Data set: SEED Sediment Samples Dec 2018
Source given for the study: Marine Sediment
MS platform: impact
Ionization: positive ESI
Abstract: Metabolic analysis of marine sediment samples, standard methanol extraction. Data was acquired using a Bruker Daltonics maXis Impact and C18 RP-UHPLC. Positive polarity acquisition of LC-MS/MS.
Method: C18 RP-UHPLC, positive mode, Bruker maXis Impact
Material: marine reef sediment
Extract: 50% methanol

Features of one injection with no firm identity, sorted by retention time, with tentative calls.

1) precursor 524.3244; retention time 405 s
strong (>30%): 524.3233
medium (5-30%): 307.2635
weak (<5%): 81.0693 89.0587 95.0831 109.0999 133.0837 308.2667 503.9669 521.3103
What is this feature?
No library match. Formula: undetermined. Small ions: 81.0693 C6H9+.

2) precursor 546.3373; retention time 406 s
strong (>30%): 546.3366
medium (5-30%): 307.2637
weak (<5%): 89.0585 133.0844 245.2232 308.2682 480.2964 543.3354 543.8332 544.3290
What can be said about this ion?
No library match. Formula: undetermined.

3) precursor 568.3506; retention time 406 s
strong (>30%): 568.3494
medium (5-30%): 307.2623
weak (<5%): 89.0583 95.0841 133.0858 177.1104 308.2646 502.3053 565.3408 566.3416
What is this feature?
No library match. Formula: undetermined. Small ions: 133.0858 C6H13O3+.

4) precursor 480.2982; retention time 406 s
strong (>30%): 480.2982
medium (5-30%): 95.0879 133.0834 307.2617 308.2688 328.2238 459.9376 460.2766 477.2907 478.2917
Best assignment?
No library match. Formula: undetermined.

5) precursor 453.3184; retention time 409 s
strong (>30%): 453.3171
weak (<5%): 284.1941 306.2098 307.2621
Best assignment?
Ion formula probably C24H46NaO6+.

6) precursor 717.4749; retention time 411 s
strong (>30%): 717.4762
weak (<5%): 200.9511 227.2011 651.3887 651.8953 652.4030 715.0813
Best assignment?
Ion formula probably C44H66N2O4P+. This scan alone may not settle the call.

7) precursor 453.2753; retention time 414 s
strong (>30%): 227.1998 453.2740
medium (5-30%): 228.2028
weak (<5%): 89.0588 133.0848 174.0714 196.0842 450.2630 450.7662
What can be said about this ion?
[M+H]+ of C27H36N2O4; best candidate, uncertain: Repaglinide, CCOc1cc(CC(=O)NC(CC(C)C)c2ccccc2N2CCCCC2)ccc1C(=O)O. This scan alone may not settle the call.
Chance of each structure for C27H36N2O4 [M+H]+: Repaglinide, CCOc1cc(CC(=O)NC(CC(C)C)c2ccccc2N2CCCCC2)ccc1C(=O)O 0.56 | other 0.44

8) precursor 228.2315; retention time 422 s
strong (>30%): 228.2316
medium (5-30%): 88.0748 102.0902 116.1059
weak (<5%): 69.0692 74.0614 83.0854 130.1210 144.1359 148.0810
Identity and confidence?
Likely Tetradecanamide, CCCCCCCCCCCCCC(N)=O or a close isomer (C14H29NO, [M+H]+). Class: Fatty Acyls. This scan alone may not settle the call.
Chance of each structure for C14H29NO [M+H]+: Tetradecanamide, CCCCCCCCCCCCCC(N)=O 0.85 | other 0.15

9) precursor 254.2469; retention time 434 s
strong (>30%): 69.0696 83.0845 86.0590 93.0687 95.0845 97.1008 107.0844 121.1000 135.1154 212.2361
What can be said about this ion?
Ion C16H32NO+, likely [M+H]+ of C16H31NO; structure open. This scan alone may not settle the call.

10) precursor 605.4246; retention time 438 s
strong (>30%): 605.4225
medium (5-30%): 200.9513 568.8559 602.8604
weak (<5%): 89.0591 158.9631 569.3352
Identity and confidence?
Ion formula probably C30H62NaO10+. This ion alone may not settle the call.

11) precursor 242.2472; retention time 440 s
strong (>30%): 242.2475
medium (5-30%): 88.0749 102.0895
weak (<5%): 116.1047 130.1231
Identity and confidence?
The ion is C15H32NO+. This scan alone may not settle the call.

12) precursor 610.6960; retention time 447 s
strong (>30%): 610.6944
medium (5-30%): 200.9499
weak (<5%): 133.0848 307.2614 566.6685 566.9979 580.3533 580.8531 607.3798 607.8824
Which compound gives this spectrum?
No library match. Formula: undetermined.

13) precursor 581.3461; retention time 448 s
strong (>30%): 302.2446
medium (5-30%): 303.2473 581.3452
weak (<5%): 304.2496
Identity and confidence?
Ion formula probably C33H50NaO7+. This scan alone may not settle the call.

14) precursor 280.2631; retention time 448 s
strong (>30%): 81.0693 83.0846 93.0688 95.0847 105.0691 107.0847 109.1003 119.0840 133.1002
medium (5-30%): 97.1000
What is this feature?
Assigned ions: 133.1002 C10H13+, 109.1003 C8H13+, 105.0691 C8H9+, 95.0847 C7H11+, 93.0688 C7H9+, 81.0693 C6H9+. A weak lead: FA 18:2 amide, C18H33NO, [M+H]+.

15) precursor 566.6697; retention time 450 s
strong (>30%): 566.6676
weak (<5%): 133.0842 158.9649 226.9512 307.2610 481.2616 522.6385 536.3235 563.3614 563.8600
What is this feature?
Reads as inorganic or metal-containing ion. This scan alone may not settle the call.

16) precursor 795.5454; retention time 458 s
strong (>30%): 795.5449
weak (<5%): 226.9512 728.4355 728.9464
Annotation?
Ion formula probably C39H80NaO14+. This ion alone may not settle the call.

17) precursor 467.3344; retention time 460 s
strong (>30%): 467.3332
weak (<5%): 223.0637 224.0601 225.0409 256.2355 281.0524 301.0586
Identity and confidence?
Reads as siloxane background ion. This scan alone may not settle the call.

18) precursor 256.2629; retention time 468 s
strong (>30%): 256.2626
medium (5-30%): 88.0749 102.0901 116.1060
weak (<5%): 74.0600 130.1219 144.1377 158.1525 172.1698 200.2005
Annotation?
Likely Palmitamide, CCCCCCCCCCCCCCCC(N)=O or a close isomer (C16H33NO, [M+H]+). This scan alone may not settle the call.
Chance of each structure for C16H33NO [M+H]+: Palmitamide, CCCCCCCCCCCCCCCC(N)=O 0.37 | N-octyloctanamide, CCCCCCCCNC(=O)CCCCCCC 0.23 | N-(6-methylheptyl)octanamide, CCCCCCCC(=O)NCCCCCC(C)C 0.08 | 6-methyl-N-octylheptanamide, CCCCCCCCNC(=O)CCCCC(C)C 0.06 | N-tetradecylacetamide, CCCCCCCCCCCCCCNC(C)=O 0.03 | other 0.23

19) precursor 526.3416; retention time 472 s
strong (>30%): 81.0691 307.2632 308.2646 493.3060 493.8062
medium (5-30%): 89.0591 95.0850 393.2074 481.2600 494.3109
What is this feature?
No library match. Formula: undetermined. Small ions: 95.0850 C7H11+, 89.0591 C4H9O2+.

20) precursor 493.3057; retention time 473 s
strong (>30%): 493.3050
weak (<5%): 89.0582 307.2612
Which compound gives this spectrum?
Ion formula probably C30H41N2O4+. This scan alone may not settle the call.

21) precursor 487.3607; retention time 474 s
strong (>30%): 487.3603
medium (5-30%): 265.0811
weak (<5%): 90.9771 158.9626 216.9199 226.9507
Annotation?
Ion formula probably C25H52NaO7+. This ion alone may not settle the call.

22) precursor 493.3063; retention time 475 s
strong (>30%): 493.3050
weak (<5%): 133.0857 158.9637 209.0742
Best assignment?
Ion formula probably C30H41N2O4+. This scan alone may not settle the call.

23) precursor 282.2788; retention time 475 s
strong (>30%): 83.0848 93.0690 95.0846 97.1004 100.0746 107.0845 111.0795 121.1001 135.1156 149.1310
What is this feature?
Assigned ions: 97.1004 C7H13+, 83.0848 C6H11+. A weak lead: FA 18:1 amide, C18H35NO, [M+H]+.

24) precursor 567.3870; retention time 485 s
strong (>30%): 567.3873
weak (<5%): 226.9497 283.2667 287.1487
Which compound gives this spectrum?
Ion C30H56NaO8+, likely [M+Na]+ of C30H56O8; structure open.

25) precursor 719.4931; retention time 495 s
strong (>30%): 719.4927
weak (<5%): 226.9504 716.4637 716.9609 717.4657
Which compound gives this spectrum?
Ion formula probably C36H72NaO12+. This ion alone may not settle the call.

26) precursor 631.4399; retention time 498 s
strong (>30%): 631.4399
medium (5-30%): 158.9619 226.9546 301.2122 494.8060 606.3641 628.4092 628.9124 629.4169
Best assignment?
Ion formula probably C32H64NaO10+. This ion alone may not settle the call.

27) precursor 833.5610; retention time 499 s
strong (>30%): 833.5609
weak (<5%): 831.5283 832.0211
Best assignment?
Ion formula probably C42H82NaO14+. This ion alone may not settle the call.

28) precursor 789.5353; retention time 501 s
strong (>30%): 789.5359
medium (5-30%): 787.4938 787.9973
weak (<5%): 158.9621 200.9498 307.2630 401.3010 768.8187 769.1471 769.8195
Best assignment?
Ion formula probably C40H78NaO13+. This ion alone may not settle the call.

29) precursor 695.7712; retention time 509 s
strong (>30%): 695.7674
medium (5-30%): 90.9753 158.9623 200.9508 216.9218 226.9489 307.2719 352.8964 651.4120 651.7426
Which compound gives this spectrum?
Reads as inorganic or metal-containing ion.

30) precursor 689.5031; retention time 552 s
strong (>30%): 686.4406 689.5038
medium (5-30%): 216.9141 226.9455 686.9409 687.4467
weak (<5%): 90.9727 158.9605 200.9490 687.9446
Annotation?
Reads as inorganic or metal-containing ion.

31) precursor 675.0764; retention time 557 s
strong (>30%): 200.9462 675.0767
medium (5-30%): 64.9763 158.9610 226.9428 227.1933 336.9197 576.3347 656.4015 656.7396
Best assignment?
Reads as inorganic or metal-containing ion.

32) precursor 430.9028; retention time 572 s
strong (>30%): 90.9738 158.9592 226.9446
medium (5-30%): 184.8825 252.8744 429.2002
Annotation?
Reads as inorganic or metal-containing ion.

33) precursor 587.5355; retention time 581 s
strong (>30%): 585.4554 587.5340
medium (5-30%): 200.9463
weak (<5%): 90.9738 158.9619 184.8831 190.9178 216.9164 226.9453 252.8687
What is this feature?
Reads as inorganic or metal-containing ion.

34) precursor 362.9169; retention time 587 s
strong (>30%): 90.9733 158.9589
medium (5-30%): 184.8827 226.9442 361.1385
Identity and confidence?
Reads as inorganic or metal-containing ion.
